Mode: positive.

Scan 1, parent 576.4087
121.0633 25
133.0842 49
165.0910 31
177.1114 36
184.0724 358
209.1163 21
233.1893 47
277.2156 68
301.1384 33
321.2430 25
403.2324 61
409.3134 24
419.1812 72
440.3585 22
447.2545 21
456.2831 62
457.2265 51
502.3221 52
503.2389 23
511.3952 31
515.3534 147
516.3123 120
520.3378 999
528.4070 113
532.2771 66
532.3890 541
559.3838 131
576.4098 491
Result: Losses from the precursor: NH3 to 559.3838, CH4S to 528.4070. Elutes at 1.2 min.

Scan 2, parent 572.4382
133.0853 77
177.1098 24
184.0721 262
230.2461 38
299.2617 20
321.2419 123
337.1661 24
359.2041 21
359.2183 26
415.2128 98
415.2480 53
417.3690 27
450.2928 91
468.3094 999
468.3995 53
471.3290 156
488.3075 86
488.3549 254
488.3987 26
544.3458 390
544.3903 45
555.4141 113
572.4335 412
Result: Tentative composition C28H62NO10+. The call may need more than this one scan. Much of the strong signal is not assigned to this ion. Elutes at 1.1 min.

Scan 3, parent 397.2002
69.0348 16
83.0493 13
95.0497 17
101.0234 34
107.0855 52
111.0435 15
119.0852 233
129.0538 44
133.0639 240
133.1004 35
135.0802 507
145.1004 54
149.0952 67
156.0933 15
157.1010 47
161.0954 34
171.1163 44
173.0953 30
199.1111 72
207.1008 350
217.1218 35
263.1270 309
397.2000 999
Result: Tentative composition C24H29O5+. Elutes at 1.2 min.
Chance of each structure for C24H30O6 [M+H-H2O]+: Dimethyldibenzylidene sorbitol, Cc1ccc(C2OC3COC(c4ccc(C)c(C)c4)OC3C(C(O)CO)O2)cc1C: 0.10; Cc1cc(C)cc(C2OC3COC(c4cc(C)cc(C)c4)OC3C(C(O)CO)O2)c1: 0.03; other: 0.87
Peaks: 101.0234 C4H5O3+; 107.0855 C8H11+; 119.0852 C9H11+; 129.0538 C6H9O3+; 133.0639 C9H9O+; 133.1004 C10H13+; 135.0802 C9H11O+; 145.1004 C11H13+; 149.0952 C10H13O+; 157.1010 C12H13+; 161.0954 C11H13O+; 171.1163 C13H15+; 173.0953 C12H13O+; 199.1111 C14H15O+ loss of C10H14O4; 207.1008 C12H15O3+ loss of C12H14O2; 217.1218 C14H17O2+ loss of C10H12O3; 263.1270 C15H19O4+ loss of C9H10O; 397.2000 C24H29O5+ precursor

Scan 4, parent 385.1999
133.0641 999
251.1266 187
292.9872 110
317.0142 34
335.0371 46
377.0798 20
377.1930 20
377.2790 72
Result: Tentative formulas, best first: C23H29O5+, score 0.66. If C23H29O5+: assigned ions: 251.1266 C14H19O4+, 133.0641 C9H9O+. Elutes at 1.0 min.

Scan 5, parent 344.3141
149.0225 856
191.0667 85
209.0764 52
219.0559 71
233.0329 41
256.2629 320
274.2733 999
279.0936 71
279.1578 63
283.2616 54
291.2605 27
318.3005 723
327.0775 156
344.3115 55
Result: Tentative composition C20H42NO3+. Elutes at 1.1 min.
Peaks: 256.2629 C16H34NO+ loss of C4H8O2; 274.2733 C16H36NO2+ loss of C4H6O; 283.2616 C18H35O2+ loss of C2H7NO; 318.3005 C18H40NO3+ loss of C2H2; 344.3115 C20H42NO3+ precursor

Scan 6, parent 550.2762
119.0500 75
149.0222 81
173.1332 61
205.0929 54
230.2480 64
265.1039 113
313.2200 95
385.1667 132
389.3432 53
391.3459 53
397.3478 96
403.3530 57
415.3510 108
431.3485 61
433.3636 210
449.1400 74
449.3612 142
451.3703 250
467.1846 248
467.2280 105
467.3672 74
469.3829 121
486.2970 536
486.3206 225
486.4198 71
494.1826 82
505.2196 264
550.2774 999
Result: Losses from the precursor: C2H7N to 505.2196. By mass alone: 173.1332 C13H17+. Elutes at 1.0 min.

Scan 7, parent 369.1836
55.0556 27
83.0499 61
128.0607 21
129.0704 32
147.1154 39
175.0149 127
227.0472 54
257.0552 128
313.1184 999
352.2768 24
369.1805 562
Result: Tentative composition C21H25N2O4+. Elutes at 0.8 min.
Peaks: 83.0499 C5H7O+; 257.0552 C13H9N2O4+ loss of C8H16; 313.1184 C17H17N2O4+ loss of C4H8; 369.1805 C21H25N2O4+ precursor

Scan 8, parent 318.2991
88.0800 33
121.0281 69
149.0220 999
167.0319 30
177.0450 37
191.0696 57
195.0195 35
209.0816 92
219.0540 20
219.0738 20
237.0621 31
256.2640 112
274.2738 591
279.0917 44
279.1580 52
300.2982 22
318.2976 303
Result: C18H40NO3+; most likely C18H40NO3 as [M]+. No structure assigned. Elutes at 1.1 min.

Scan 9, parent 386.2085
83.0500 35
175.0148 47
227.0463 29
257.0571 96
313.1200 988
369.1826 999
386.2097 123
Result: Tentative composition C19H33NO5P+. Elutes at 0.8 min.
Peaks: 175.0148 C6H8O4P+; 257.0571 C11H14O5P+ loss of C8H19N; 313.1200 C15H22O5P+ loss of C4H11N; 369.1826 C19H30O5P+ loss of NH3; 386.2097 C19H33NO5P+ precursor

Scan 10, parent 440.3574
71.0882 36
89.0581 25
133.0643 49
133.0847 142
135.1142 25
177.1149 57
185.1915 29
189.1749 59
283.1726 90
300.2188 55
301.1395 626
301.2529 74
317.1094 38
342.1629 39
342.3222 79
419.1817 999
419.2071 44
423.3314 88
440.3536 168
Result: C22H50NO7+; most likely C22H46O7 as [M+NH4]+. No structure assigned. Much of the strong signal is not assigned to this ion. Elutes at 1.2 min.

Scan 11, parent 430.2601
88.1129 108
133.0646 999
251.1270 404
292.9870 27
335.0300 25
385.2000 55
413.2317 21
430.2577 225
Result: Tentative formulas, best first: C25H36NO5+, score 0.36. By mass alone: 88.1129 C5H14N+. Elutes at 1.0 min.

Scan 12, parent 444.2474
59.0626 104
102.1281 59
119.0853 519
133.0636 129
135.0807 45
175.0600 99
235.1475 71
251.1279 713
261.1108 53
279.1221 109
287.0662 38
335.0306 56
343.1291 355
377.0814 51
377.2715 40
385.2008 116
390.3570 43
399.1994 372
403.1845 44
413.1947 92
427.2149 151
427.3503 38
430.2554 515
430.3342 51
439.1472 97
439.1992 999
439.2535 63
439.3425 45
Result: By mass alone: 119.0853 C9H11+, 102.1281 C6H16N+. Elutes at 1.0 min.

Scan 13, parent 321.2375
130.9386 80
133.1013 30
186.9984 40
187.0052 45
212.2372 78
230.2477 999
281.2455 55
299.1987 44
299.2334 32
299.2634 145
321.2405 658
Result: Tentative formulas, best first: C15H33N2O5+, score 0.14. Elutes at 1.1 min.

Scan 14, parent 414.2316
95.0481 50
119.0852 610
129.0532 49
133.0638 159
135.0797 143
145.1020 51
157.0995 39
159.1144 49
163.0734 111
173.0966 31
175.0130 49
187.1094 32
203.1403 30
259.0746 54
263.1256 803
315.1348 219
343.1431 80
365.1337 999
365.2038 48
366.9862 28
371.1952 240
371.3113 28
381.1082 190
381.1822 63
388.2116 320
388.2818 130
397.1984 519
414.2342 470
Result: By mass alone: 145.1020 C11H13+, 119.0852 C9H11+. Elutes at 1.1 min.

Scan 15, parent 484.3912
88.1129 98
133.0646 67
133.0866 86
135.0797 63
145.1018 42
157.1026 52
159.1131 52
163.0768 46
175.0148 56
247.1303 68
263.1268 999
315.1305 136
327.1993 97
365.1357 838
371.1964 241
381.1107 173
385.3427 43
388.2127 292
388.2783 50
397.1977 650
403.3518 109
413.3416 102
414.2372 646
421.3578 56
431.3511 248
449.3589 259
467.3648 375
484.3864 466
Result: Losses from the precursor: NH3 to 467.3648. By mass alone: 133.0866 C6H13O3+, 88.1129 C5H14N+. Elutes at 1.1 min.

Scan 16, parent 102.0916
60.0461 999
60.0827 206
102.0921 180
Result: Tentative composition C5H12NO+. Much of the strong signal is not assigned to this ion. Elutes at 1.2 min.

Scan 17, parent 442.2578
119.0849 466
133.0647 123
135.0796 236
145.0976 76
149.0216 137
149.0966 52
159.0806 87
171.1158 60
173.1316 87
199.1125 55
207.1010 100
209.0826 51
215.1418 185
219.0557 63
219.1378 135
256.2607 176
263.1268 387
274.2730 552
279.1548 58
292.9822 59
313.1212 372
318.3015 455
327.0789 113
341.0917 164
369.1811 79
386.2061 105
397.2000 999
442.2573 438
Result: Losses from the precursor: C2H7N to 397.2000. By mass alone: 149.0966 C10H13O+, 119.0849 C9H11+. Elutes at 1.1 min.

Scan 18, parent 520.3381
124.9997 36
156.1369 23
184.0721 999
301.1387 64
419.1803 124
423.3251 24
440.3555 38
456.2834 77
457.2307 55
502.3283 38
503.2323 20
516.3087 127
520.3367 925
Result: Tentatively the lipid LPC 18:2 (C26H50NO7P, [M+H]+). Elutes at 1.2 min.
Peaks: 184.0721 C5H15NO4P+; 301.1387 C11H26O7P+; 456.2834 C24H43NO5P+ loss of C2H8O2; 520.3367 C26H51NO7P+ precursor

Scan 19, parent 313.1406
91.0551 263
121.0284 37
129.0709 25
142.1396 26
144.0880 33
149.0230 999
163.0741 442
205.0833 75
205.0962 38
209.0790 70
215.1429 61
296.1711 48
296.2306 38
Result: [M+H]+ of C19H20O4; probably Benzyl butyl phthalate, CCCCOC(=O)c1ccccc1C(=O)OCc1ccccc1 or a near isomer. Elutes at 1.0 min.
Chance of each structure for C19H20O4 [M+H]+: Benzyl butyl phthalate, CCCCOC(=O)c1ccccc1C(=O)OCc1ccccc1: 0.43; other: 0.57
Peaks: 91.0551 C7H7+; 149.0230 C8H5O3+ loss of C11H16O; 163.0741 C10H11O2+ loss of C9H10O2; 215.1429 C15H19O+ loss of C4H2O3

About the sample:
Run type: pooled QC
Project: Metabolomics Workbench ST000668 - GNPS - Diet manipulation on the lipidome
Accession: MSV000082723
